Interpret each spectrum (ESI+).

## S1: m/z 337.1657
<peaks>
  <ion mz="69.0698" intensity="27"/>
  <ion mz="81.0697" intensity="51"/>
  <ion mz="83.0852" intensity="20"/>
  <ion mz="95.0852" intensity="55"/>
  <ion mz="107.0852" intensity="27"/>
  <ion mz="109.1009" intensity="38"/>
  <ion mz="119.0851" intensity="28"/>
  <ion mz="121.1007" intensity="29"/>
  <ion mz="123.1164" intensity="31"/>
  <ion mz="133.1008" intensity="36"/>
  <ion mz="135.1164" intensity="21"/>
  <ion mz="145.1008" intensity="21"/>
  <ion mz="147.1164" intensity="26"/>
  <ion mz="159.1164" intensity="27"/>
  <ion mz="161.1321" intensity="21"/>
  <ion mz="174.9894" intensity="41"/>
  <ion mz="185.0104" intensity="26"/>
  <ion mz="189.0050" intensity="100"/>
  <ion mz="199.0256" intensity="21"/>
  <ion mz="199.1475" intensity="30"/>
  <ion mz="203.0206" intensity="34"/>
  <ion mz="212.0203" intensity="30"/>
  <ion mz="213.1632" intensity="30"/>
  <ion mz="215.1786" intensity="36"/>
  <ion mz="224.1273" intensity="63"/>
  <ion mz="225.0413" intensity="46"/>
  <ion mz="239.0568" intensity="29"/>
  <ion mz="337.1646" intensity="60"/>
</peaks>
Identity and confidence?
Small ions: 161.1321 C12H17+, 159.1164 C12H15+, 147.1164 C11H15+, 145.1008 C11H13+, 135.1164 C10H15+, 133.1008 C10H13+, 123.1164 C9H15+, 121.1007 C9H13+, 119.0851 C9H11+, 109.1009 C8H13+, 107.0852 C8H11+, 95.0852 C7H11+, 83.0852 C6H11+, 81.0697 C6H9+, 69.0698 C5H9+. Retention time: 8.1 min.

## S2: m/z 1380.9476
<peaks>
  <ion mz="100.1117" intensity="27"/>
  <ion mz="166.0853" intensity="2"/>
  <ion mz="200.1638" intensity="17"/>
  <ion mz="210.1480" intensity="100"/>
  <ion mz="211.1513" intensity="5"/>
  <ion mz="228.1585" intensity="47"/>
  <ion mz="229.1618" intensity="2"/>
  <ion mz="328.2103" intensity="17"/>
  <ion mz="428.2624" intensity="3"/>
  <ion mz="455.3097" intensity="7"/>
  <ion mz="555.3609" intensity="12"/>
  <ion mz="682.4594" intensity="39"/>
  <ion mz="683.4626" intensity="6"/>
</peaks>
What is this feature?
Tentatively Enniatin A, CCC(C)C1C(=O)OC(C(C)C)C(=O)N(C)C(C(C)CC)C(=O)OC(C(C)C)C(=O)N(C)C(C(C)CC)C(=O)OC(C(C)C)C(=O)N1C or a related isomer (C36H63N3O9, [2M+NH4]+). Likely class: Peptidomimetics. Another ion of the same compound would help confirm this. Confidence 0.50. Retention time: 8.1 min.
Peak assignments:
- 455.3097: C24H43N2O6+
- 328.2103: C17H30NO5+
- 228.1585: C12H22NO3+
- 210.1480: C12H20NO2+
- 200.1638: C11H22NO2+
- 100.1117: C6H14N+

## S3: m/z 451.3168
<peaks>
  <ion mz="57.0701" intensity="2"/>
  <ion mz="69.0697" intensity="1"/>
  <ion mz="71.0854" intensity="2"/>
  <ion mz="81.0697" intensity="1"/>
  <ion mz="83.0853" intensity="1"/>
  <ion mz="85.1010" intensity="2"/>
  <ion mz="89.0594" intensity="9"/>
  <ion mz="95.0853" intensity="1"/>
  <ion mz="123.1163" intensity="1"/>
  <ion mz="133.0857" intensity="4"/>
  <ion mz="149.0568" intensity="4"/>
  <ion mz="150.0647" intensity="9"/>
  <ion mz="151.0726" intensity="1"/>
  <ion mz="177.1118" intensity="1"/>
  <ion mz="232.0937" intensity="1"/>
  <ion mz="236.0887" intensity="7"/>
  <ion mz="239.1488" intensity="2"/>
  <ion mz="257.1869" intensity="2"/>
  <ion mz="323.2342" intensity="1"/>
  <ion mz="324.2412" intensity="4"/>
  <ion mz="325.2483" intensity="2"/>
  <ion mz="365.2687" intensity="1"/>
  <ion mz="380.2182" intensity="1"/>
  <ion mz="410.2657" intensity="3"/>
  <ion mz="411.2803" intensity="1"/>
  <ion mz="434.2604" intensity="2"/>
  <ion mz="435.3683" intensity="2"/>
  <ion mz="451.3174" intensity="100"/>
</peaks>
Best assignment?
C28H44NaO3+; most likely C28H44O3 as [M+Na]+. No structure assigned. Confidence 0.85. Retention time: 8.1 min.
Peak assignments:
- 451.3174: C28H44NaO3+ (precursor)
- 325.2483: C21H34NaO+ loss of C7H10O2
- 324.2412: C21H33NaO+•
- 323.2342: C21H32NaO+ loss of C7H12O2
- 257.1869: C16H26NaO+ loss of C12H18O2
- 151.0726: C7H12NaO2+
- 149.0568: C7H10NaO2+
- 123.1163: C9H15+
- 95.0853: C7H11+
- 85.1010: C6H13+
- 83.0853: C6H11+
- 81.0697: C6H9+
- 71.0854: C5H11+
- 69.0697: C5H9+
- 57.0701: C4H9+

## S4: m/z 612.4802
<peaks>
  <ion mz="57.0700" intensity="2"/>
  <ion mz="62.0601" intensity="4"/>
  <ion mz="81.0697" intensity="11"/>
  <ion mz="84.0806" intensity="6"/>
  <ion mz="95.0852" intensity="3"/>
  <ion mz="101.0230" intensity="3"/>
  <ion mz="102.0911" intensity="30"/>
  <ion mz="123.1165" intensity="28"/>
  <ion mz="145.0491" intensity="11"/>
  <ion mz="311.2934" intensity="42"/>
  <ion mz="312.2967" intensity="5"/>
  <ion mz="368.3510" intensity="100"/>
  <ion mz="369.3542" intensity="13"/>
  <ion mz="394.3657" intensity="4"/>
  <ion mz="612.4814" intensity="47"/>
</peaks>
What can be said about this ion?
Ion formula probably C35H66NO7+. Confidence 0.62. Retention time: 8.1 min.
Ranked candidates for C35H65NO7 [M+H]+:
- CCCCCCCCCCCCCCCCCC(=O)OCCN1C(C)(C)CC(OC(=O)CCC(=O)OCCO)CC1(C)C (in silico), p=0.20
- other, p=0.80
Peak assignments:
- 612.4814: C35H66NO7+ (precursor)
- 394.3657: C25H48NO2+
- 368.3510: C23H46NO2+
- 311.2934: C20H39O2+
- 145.0491: C6H9O4+
- 123.1165: C9H15+
- 102.0911: C5H12NO+
- 84.0806: C5H10N+
- 81.0697: C6H9+
- 62.0601: C2H8NO+

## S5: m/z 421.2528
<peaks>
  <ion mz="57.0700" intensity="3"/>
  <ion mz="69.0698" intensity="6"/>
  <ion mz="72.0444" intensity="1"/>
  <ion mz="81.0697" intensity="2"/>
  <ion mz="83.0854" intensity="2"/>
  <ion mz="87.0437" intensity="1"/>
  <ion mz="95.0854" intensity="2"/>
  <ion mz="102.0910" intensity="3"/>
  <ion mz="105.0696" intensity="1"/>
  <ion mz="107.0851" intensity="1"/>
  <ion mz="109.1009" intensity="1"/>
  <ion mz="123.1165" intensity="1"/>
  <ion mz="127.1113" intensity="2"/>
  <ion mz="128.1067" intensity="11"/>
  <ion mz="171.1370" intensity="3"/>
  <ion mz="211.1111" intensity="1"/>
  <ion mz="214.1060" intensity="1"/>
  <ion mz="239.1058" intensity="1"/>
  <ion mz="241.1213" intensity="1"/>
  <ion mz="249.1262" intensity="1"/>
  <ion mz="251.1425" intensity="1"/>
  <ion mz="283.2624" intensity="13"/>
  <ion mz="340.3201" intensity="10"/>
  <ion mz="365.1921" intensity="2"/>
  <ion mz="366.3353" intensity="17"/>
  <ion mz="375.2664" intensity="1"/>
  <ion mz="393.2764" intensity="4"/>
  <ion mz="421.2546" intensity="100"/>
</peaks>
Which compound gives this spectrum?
Small ions: 128.1067 C7H14NO+, 127.1113 C8H15O+, 123.1165 C9H15+, 109.1009 C8H13+, 107.0851 C8H11+, 105.0696 C8H9+, 102.0910 C5H12NO+, 95.0854 C7H11+, 87.0437 C4H7O2+, 83.0854 C6H11+, 81.0697 C6H9+, 72.0444 C3H6NO+, 69.0698 C5H9+, 57.0700 C4H9+. Retention time: 8.1 min.

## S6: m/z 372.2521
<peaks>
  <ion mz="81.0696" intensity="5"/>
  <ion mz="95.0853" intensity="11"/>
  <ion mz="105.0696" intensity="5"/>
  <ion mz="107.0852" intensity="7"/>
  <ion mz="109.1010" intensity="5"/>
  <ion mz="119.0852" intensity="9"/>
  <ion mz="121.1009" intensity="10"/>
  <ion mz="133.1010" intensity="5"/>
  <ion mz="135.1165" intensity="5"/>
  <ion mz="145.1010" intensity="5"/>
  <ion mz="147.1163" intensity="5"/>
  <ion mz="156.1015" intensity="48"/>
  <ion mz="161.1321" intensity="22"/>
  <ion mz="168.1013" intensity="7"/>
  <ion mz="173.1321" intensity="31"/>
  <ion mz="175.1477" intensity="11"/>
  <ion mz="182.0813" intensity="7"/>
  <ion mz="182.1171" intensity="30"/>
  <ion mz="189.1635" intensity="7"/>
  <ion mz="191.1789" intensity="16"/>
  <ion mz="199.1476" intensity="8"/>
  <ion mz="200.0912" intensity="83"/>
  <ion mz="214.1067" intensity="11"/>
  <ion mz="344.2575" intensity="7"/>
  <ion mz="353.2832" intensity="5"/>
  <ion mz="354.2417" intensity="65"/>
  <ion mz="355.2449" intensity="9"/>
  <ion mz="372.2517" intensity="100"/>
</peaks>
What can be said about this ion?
C23H34NO3+; most likely C23H33NO3 as [M+H]+. No structure assigned. This scan alone may not settle the call. Confidence 0.88. Retention time: 8.1 min.
Peak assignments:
- 372.2517: C23H34NO3+ (precursor)
- 354.2417: C23H32NO2+ loss of H2O
- 344.2575: C22H34NO2+ loss of CO
- 199.1476: C15H19+ loss of C8H15NO3
- 191.1789: C14H23+ loss of C9H11NO3
- 189.1635: C14H21+ loss of C9H13NO3
- 182.1171: C10H16NO2+ loss of C13H18O
- 182.0813: C9H12NO3+ loss of C14H22
- 175.1477: C13H19+ loss of C10H15NO3
- 173.1321: C13H17+ loss of C10H17NO3
- 168.1013: C9H14NO2+
- 161.1321: C12H17+
- 156.1015: C8H14NO2+
- 147.1163: C11H15+
- 145.1010: C11H13+
- 135.1165: C10H15+
- 133.1010: C10H13+
- 121.1009: C9H13+
- 119.0852: C9H11+
- 109.1010: C8H13+
- 107.0852: C8H11+
- 105.0696: C8H9+
- 95.0853: C7H11+
- 81.0696: C6H9+

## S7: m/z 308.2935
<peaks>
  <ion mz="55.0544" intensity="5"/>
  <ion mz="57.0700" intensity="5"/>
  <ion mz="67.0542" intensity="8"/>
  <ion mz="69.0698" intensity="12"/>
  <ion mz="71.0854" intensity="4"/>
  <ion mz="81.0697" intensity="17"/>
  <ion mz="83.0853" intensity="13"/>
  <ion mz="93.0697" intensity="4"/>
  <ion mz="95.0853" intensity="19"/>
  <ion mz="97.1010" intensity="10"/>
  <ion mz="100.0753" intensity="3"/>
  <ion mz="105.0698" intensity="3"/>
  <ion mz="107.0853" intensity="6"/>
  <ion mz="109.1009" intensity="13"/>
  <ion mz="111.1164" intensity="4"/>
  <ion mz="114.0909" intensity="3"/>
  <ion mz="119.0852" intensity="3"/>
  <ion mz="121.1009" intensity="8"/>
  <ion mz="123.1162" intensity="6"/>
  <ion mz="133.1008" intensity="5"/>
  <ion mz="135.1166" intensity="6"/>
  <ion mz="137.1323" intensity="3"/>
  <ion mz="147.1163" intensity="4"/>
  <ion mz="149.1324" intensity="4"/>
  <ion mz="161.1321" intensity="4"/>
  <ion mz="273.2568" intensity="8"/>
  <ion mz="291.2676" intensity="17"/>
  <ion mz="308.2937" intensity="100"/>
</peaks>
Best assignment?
C20H38NO+; most likely C20H37NO as [M+H]+. No structure assigned. Confidence 0.87. Retention time: 8.1 min.
Peak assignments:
- 308.2937: C20H38NO+ (precursor)
- 291.2676: C20H35O+ loss of NH3
- 273.2568: C20H33+ loss of H2O + NH3
- 161.1321: C12H17+ loss of C8H21NO
- 149.1324: C11H17+ loss of C9H21NO
- 147.1163: C11H15+ loss of C9H23NO
- 137.1323: C10H17+ loss of C10H21NO
- 135.1166: C10H15+ loss of C10H23NO
- 133.1008: C10H13+ loss of C10H25NO
- 123.1162: C9H15+ loss of C11H23NO
- 121.1009: C9H13+ loss of C11H25NO
- 119.0852: C9H11+ loss of C11H27NO
- 114.0909: C6H12NO+ loss of C14H26
- 111.1164: C8H15+ loss of C12H23NO
- 109.1009: C8H13+ loss of C12H25NO
- 107.0853: C8H11+
- 105.0698: C8H9+
- 100.0753: C5H10NO+
- 97.1010: C7H13+
- 95.0853: C7H11+
- 93.0697: C7H9+
- 83.0853: C6H11+
- 81.0697: C6H9+
- 71.0854: C5H11+
- 69.0698: C5H9+
- 67.0542: C5H7+
- 57.0700: C4H9+
- 55.0544: C4H7+

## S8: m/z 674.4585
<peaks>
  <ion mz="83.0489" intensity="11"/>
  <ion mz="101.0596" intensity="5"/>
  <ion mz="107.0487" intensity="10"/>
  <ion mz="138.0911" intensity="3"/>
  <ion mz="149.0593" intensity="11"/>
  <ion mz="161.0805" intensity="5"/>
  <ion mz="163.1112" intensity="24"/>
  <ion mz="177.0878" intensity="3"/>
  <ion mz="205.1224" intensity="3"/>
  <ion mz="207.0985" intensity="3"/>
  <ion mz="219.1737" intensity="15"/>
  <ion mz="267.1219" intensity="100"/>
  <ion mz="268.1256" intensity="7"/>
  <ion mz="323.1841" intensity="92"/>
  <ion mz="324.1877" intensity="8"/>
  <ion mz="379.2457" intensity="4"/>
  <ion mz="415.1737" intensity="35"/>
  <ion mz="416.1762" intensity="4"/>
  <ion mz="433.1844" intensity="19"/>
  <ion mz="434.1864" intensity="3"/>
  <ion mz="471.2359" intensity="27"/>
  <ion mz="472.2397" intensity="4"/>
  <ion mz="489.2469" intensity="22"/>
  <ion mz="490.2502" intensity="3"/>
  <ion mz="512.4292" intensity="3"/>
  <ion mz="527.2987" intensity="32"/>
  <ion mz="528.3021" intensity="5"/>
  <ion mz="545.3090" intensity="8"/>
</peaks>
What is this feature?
Likely CC(C)(C)c1cc(CCC(=O)OCC(CO)(CO)COC(=O)CCc2cc(C(C)(C)C)c(O)c(C(C)(C)C)c2)cc(C(C)(C)C)c1O (C39H60O8, [M+NH4]+). Likely class: Benzene and substituted derivatives. Confidence 0.77. Retention time: 8.2 min.
Ranked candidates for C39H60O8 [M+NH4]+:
- CC(C)(C)c1cc(CCC(=O)OCC(CO)(CO)COC(=O)CCc2cc(C(C)(C)C)c(O)c(C(C)(C)C)c2)cc(C(C)(C)C)c1O, p=0.77
- other, p=0.23
Peak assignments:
- 545.3090: C31H45O8+ loss of C8H19N
- 489.2469: C27H37O8+ loss of C12H27N
- 433.1844: C23H29O8+
- 379.2457: C22H35O5+
- 323.1841: C18H27O5+
- 267.1219: C14H19O5+
- 219.1737: C15H23O+ (piece *Cc1cc(C(C)(C)C)c(O)c(C(C)(C)C)c1)
- 163.1112: C11H15O+
- 161.0805: C7H13O4+
- 149.0593: C9H9O2+
- 107.0487: C7H7O+ hydroxybenzyl
- 101.0596: C5H9O2+
- 83.0489: C5H7O+

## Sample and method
Organism: Alternaria
Mass spectrometer: Q Exactive
Preparation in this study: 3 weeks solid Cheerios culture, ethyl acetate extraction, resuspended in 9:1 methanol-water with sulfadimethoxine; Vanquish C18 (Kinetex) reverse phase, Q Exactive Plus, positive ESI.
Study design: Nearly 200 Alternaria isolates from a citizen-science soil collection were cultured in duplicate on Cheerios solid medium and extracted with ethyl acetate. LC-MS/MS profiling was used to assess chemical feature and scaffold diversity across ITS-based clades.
Extract: ethyl acetate
Material: fungal culture extract
Method: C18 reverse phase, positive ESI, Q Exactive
Time: 3 weeks
Study: Chemical and Genetic Fungal Diversity
